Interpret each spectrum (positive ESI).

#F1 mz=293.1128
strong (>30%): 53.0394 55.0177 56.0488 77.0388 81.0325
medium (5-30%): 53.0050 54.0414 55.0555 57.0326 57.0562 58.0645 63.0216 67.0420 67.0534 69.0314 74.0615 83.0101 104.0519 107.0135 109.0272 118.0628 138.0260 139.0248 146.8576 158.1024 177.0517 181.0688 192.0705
Tentative formulas, best first: C14H17N2O5+ 0.55. Top candidate: [M+H]+ of C14H16N2O5. If C14H17N2O5+: fragments: 177.0517 C5H9N2O5+, 109.0272 C6H5O2+, 81.0325 C5H5O+, 77.0388 C6H5+, 67.0534 C5H7+, 63.0216 C5H3+, 58.0645 C3H8N+, 57.0326 C3H5O+, 56.0488 C3H6N+, 55.0555 C4H7+, 55.0177 C3H3O+, 53.0394 C4H5+. RT = 1.5 min

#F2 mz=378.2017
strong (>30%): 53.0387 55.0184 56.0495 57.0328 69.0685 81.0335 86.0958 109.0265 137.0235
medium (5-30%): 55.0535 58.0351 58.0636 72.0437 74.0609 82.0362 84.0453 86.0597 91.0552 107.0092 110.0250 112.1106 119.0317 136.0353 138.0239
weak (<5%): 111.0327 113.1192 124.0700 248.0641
By mass alone: 112.1106 C7H14N+, 86.0958 C5H12N+, 86.0597 C4H8NO+, 84.0453 C4H6NO+, 74.0609 C3H8NO+, 72.0437 C3H6NO+, 69.0685 C5H9+, 58.0636 C3H8N+, 57.0328 C3H5O+, 56.0495 C3H6N+, 55.0535 C4H7+, 55.0184 C3H3O+, 53.0387 C4H5+. Tentative formulas, best first: C19H28N3O5+ 0.16. RT = 1.6 min

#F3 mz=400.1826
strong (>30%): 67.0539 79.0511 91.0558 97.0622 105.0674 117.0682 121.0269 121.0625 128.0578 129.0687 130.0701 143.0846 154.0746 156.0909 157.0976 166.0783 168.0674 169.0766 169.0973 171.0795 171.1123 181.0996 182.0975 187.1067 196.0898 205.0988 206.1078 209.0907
Not annotated. RT = 1.6 min

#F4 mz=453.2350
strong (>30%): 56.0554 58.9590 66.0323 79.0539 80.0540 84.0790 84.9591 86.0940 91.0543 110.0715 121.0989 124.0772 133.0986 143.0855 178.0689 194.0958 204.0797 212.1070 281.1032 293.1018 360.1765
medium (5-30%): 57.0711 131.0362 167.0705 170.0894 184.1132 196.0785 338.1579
By mass alone: 143.0855 C11H11+, 91.0543 C7H7+, 84.0790 C5H10N+, 57.0711 C4H9+. RT = 1.6 min

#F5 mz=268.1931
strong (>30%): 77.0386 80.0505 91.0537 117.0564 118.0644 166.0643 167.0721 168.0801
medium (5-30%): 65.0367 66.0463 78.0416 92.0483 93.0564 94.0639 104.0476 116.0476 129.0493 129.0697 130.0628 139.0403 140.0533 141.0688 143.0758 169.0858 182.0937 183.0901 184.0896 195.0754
By mass alone: 80.0505 C5H6N+, 77.0386 C6H5+. RT = 2.6 min

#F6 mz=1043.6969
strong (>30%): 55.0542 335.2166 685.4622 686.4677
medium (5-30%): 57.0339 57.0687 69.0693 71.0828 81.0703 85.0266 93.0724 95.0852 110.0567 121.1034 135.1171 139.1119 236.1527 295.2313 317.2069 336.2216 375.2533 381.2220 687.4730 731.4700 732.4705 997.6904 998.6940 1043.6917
By mass alone: 135.1171 C10H15+, 81.0703 C6H9+, 69.0693 C5H9+, 57.0687 C4H9+, 57.0339 C3H5O+, 55.0542 C4H7+. RT = 3.2 min

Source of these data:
Source: Antarctic bacteria
Mass spectrometer: Agilent QTOF
Medium: M1
Project: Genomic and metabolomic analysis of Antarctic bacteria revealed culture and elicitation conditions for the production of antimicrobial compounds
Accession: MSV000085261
